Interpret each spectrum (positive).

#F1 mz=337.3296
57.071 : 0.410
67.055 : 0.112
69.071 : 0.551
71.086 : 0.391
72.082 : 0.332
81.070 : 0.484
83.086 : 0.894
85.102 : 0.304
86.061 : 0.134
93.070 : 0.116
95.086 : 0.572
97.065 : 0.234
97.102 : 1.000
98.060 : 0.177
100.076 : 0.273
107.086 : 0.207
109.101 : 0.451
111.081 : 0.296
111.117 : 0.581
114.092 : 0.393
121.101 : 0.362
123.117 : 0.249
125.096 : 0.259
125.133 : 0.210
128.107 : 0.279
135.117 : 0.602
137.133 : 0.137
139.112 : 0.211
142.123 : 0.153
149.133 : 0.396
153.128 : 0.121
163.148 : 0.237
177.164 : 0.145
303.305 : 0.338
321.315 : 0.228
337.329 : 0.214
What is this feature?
Tentative composition C22H42NO+. The selected precursor is its M+1 isotope peak. Retention 7.0 min.

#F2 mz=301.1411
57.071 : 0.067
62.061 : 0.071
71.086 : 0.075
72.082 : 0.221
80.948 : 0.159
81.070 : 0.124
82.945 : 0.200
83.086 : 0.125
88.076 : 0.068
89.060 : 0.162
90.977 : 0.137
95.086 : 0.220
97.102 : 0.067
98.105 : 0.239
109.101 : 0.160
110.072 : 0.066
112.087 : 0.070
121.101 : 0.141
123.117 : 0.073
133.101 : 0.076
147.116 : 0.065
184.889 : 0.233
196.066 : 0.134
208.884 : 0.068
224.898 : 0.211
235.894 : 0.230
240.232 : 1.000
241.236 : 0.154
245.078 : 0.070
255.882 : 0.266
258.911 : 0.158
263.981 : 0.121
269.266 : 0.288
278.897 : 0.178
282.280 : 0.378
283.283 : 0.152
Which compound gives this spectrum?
Small ions: 133.101 C10H13+, 123.117 C9H15+, 121.101 C9H13+, 112.087 C5H10N3+, 110.072 C5H8N3+, 109.101 C8H13+, 97.102 C7H13+, 95.086 C7H11+, 89.060 C4H9O2+, 88.076 C4H10NO+, 83.086 C6H11+, 81.070 C6H9+, 72.082 C4H10N+, 71.086 C5H11+, 57.071 C4H9+. Often a marker: 89.060 (polyethylene glycol unit); isomers are possible. Formula: undetermined. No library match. Retention 7.0 min.

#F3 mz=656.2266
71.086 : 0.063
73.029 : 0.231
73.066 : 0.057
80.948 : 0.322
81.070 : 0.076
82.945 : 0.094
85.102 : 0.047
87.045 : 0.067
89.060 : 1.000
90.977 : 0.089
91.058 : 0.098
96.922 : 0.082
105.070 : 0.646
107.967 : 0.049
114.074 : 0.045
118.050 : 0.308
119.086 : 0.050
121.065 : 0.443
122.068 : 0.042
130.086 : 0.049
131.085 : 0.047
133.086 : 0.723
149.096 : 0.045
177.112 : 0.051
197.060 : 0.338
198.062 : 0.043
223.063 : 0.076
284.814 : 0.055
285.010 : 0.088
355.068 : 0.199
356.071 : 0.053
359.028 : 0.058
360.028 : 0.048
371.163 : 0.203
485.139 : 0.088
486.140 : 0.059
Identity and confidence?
Small ions: 133.086 C6H13O3+, 121.065 C8H9O+, 119.086 C9H11+, 118.050 C4H8NO3+, 105.070 C8H9+, 89.060 C4H9O2+, 87.045 C4H7O2+, 81.070 C6H9+, 73.066 C4H9O+, 73.029 C3H5O2+, 71.086 C5H11+. Often a marker: 133.086 (polyethylene glycol unit), 89.060 (polyethylene glycol unit); isomers are possible. Tentative formulas, best first: C32H38N3O10S+, score 0.11. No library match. Retention 7.0 min.

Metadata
Source: Mus musculus
MS platform: Q Exactive Plus
Study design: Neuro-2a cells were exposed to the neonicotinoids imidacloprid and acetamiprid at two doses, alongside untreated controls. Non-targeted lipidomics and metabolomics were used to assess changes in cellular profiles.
Strain: Neuro-2a
Treatment: untreated control
Material: cells
Dose: 0
Study: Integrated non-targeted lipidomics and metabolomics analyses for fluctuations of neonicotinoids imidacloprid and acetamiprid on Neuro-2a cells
